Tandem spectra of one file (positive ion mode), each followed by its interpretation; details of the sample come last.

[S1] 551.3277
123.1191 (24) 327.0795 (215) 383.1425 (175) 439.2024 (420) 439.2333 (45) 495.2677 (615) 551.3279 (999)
[M+H]+ of C34H47O4P; best candidate, uncertain: bis(2,4-ditert-butylphenyl) phenyl phosphate, CC(C)(C)c1ccc(OP(=O)(Oc2ccccc2)Oc2ccc(C(C)(C)C)cc2C(C)(C)C)c(C(C)(C)C)c1. Class: Organic phosphoric acids and derivatives. RT = 5.7 min.
Structure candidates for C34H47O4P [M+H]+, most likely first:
0.55 bis(2,4-ditert-butylphenyl) phenyl phosphate, CC(C)(C)c1ccc(OP(=O)(Oc2ccccc2)Oc2ccc(C(C)(C)C)cc2C(C)(C)C)c(C(C)(C)C)c1
0.45 none of these
Annotated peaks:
551.3279 = precursor
495.2677 = C30H40O4P+ (loss of C4H8)
439.2024 = C26H32O4P+ (loss of C8H16)
383.1425 = C22H24O4P+ (loss of C12H24)
327.0795 = C18H16O4P+

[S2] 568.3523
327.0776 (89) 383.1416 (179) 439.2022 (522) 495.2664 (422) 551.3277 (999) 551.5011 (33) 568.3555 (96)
C34H51NO4P+; most likely C34H47O4P as [M+NH4]+. No structure assigned. RT = 5.7 min.
Structure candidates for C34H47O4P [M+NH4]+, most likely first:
0.22 bis(2,4-ditert-butylphenyl) phenyl phosphate, CC(C)(C)c1ccc(OP(=O)(Oc2ccccc2)Oc2ccc(C(C)(C)C)cc2C(C)(C)C)c(C(C)(C)C)c1
0.12 CC(C)(C)c1ccc(OP(=O)(Oc2ccc(C(C)(C)C)cc2)Oc2ccc(C(C)(C)C)cc2C(C)(C)C)cc1 (in silico)
0.66 none of these
Annotated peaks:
568.3555 = precursor
551.3277 = C34H48O4P+ (loss of NH3)
495.2664 = C30H40O4P+ (loss of C4H11N)
439.2022 = C26H32O4P+ (loss of C8H19N)
383.1416 = C22H24O4P+ (loss of C12H27N)
327.0776 = C18H16O4P+

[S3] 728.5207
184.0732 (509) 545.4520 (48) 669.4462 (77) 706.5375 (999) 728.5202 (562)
The ion is C38H76NNaO8P+. Another ion of the same compound would help confirm this. RT = 6.1 min

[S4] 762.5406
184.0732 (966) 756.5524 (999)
Tentative composition C42H78NNaO7P+. Another ion of the same compound would help confirm this. RT = 6.1 min

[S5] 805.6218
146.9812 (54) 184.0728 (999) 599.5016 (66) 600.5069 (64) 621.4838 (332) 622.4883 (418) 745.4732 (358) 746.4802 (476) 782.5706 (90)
Tentative composition C47H86N2O6P+. A better scan would help confirm this. RT = 6.1 min

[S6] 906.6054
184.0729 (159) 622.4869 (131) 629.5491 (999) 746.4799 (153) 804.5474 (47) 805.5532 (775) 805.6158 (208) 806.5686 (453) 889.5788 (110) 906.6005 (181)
Tentative composition C47H89NO13P+. RT = 6.1 min.
Annotated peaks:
906.6005 = precursor
889.5788 = C47H86O13P+ (loss of NH3)
806.5686 = C46H81NO8P+ (loss of CH8O5)
746.4799 = C35H73NO13P+ (loss of C12H16)
629.5491 = C41H73O4+
622.4869 = C33H68NO9+
184.0729 = C5H15NO4P+

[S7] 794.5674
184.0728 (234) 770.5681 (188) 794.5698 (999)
C45H81NO8P+; most likely C45H80NO8P as [M+H]+. No structure assigned. RT = 6.2 min.
Annotated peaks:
794.5698 = precursor
184.0728 = C5H15NO4P+

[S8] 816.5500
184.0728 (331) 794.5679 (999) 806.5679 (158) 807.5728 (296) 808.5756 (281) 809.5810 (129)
Tentative composition C45H80NNaO8P+. Another ion of the same compound would help confirm this. Much of the strong signal is not assigned to this ion. RT = 6.2 min

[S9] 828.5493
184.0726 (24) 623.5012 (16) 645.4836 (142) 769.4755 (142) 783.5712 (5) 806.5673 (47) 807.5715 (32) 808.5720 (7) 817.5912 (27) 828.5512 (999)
C46H80NNaO8P+; most likely C46H80NO8P as [M+Na]+. No structure assigned. Class: Glycerophospholipids. RT = 6.2 min.
Annotated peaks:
828.5512 = precursor
769.4755 = C43H71NaO8P+ (loss of C3H9N)

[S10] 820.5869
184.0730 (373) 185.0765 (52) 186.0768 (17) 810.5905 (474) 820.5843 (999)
Tentative composition C47H83NO8P+. RT = 6.4 min

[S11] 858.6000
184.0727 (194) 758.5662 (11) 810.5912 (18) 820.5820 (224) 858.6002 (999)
C50H85NO8P+; most likely C50H84NO8P as [M+H]+. No structure assigned. Class: Glycerophospholipids. RT = 6.4 min.
Annotated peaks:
858.6002 = precursor
820.5820 = C47H83NO8P+ (loss of C3H2)
184.0727 = C5H15NO4P+

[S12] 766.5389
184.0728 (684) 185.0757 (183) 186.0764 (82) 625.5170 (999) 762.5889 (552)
Tentative composition C43H77NO8P+. RT = 6.7 min

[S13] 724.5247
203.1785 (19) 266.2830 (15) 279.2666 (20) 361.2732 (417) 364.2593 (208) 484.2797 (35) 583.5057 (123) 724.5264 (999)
A weak lead: PE O-36:5, C41H74NO7P, [M+H]+. RT = 6.8 min.
Annotated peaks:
724.5264 = precursor
583.5057 = C39H67O3+ (loss of C2H8NO4P)
484.2797 = C25H43NO6P+
364.2593 = C18H39NO4P+
361.2732 = C23H37O3+
279.2666 = C19H35O+
203.1785 = C15H23+

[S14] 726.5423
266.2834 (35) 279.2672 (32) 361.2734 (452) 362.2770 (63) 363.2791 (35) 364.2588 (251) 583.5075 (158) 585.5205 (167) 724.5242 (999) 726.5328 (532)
Losses from the precursor: C2H8NO4P to 585.5205. Tentative formulas, best first: C39H78NNaO7P+, score 0.37. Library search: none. RT = 6.8 min

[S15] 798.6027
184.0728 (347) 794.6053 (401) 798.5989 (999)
Tentative composition C45H85NO8P+. RT = 6.8 min

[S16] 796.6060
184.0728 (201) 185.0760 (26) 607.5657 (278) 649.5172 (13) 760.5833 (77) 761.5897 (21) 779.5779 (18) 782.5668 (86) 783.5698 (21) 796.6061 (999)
Tentative composition C42H87NO10P+. A better scan would help confirm this. RT = 6.9 min.
Annotated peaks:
796.6061 = precursor
779.5779 = C42H84O10P+ (loss of NH3)
760.5833 = C42H83NO8P+ (loss of 2 H2O)
649.5172 = C36H74O7P+ (loss of C6H13NO3)
607.5657 = C39H75O4+ (loss of C3H12NO6P)
184.0728 = C5H15NO4P+

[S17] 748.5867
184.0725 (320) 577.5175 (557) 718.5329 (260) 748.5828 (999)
A weak lead: PC 33:0, C41H83NO8P, [M]+. RT = 6.9 min.
Annotated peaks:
748.5828 = precursor
718.5329 = C39H77NO8P+ (loss of C2H6)
577.5175 = C37H69O4+ (loss of C4H14NO4P)
184.0725 = C5H15NO4P+

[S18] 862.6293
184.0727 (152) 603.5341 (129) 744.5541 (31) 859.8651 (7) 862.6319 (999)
Tentative composition C50H89NO8P+. RT = 7.1 min.
Annotated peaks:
862.6319 = precursor
603.5341 = C39H71O4+
184.0727 = C5H15NO4P+

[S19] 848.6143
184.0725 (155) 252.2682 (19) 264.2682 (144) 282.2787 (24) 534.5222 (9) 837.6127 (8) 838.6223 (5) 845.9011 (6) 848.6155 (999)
Tentative composition C49H87NO8P+. Class: Glycerophospholipids. A better scan would help confirm this. RT = 7.2 min.
Annotated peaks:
848.6155 = precursor
534.5222 = C35H68NO2+
282.2787 = C18H36NO+
264.2682 = C18H34N+
252.2682 = C17H34N+
184.0725 = C5H15NO4P+

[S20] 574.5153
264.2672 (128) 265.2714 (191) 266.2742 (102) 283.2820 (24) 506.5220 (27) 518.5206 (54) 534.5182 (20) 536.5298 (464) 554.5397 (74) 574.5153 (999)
The ion is C35H69NNaO3+. A better scan would help confirm this. RT = 7.2 min

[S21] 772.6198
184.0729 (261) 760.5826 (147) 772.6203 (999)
C44H87NO7P+; most likely C44H86NO7P as [M+H]+. No structure assigned. Class: Glycerophospholipids. RT = 7.3 min.
Annotated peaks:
772.6203 = precursor
184.0729 = C5H15NO4P+

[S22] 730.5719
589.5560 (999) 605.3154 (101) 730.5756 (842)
Tentative composition C41H81NO7P+. Class: Glycerophospholipids. RT = 7.5 min.
Annotated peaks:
730.5756 = precursor
589.5560 = C39H73O3+ (loss of C2H8NO4P)

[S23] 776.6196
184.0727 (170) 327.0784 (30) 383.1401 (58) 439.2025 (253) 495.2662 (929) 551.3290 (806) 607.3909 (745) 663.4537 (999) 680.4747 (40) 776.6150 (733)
Tentative composition C43H87NO8P+. Much of the strong signal is not assigned to this ion. RT = 7.7 min

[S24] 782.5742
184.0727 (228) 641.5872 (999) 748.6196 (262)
A weak lead: PC 36:4, C44H80NO8P, [M+H]+. A better scan would help confirm this. RT = 7.8 min.
Annotated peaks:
641.5872 = C43H77O3+ (loss of CH4NO5P)
184.0727 = C5H15NO4P+

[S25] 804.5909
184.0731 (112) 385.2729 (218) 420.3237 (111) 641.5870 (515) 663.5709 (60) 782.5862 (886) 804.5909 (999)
Tentative composition C45H84NNaO7P+. Class: Glycerophospholipids. RT = 7.8 min

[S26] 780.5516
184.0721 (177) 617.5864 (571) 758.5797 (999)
Tentative composition C44H79NO8P+. RT = 8.0 min

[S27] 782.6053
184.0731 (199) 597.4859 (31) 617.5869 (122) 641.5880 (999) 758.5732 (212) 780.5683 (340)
Tentative composition C45H85NO7P+. RT = 8.0 min.
Annotated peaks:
641.5880 = C43H77O3+ (loss of C2H8NO4P)
617.5869 = C41H77O3+ (loss of C4H8NO4P)
184.0731 = C5H15NO4P+

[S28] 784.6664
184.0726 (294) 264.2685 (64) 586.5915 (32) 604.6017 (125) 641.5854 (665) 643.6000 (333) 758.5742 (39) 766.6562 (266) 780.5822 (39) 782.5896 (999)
The ion is C46H90NO8+. RT = 8.0 min.
Annotated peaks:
766.6562 = C46H88NO7+ (loss of H2O)
643.6000 = C43H79O3+ (loss of C3H11NO5)
641.5854 = C43H77O3+ (loss of C3H13NO5)
604.6017 = C40H78NO2+ (loss of C6H12O6)
264.2685 = C18H34N+
184.0726 = C9H12O4+•

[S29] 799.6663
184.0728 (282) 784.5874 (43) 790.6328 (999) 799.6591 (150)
Tentative composition C46H92N2O6P+. Much of the strong signal is not assigned to this ion. RT = 8.0 min

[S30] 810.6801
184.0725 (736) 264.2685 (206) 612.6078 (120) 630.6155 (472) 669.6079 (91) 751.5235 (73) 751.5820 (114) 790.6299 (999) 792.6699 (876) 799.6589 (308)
Losses from the precursor: H2O to 792.6699, C6H12O6 to 630.6155. No confident formula. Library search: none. RT = 8.0 min

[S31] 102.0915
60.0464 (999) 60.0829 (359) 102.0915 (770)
Tentative composition C5H12NO+. RT = 8.0 min

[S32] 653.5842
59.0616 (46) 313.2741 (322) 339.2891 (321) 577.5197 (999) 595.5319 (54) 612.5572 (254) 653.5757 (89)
Tentative composition C39H77N2O5+. A better scan would help confirm this. RT = 8.1 min.
Structure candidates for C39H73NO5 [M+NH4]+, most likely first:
0.26 CCCCCCCCC=CCCCCCCCC(=O)OCC(CON)OC(=O)CCCCCCCC=CCCCCCCCC
0.74 none of these
Annotated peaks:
653.5757 = precursor
612.5572 = C37H74NO5+ (loss of C2H3N)
595.5319 = C37H71O5+ (loss of C2H6N2)
577.5197 = C37H69O4+ (loss of C2H8N2O)
339.2891 = C21H39O3+
313.2741 = C19H37O3+

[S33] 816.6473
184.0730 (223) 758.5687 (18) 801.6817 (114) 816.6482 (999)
C46H91NO8P+; most likely C46H90NO8P as [M+H]+. No structure assigned. Class: Glycerophospholipids. RT = 8.1 min.
Annotated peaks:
816.6482 = precursor
758.5687 = C42H81NO8P+ (loss of C4H10)
184.0730 = C5H15NO4P+

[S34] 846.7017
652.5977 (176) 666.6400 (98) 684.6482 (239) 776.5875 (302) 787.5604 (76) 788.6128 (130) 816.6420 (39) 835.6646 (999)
Tentative composition C48H96NO10+. Much of the strong signal is not assigned to this ion. RT = 8.1 min

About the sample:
Organism: Mus musculus
Time: 10 months
Material: plasma
Treatment: maternal Mediterranean high-fat diet, no BPA
Title: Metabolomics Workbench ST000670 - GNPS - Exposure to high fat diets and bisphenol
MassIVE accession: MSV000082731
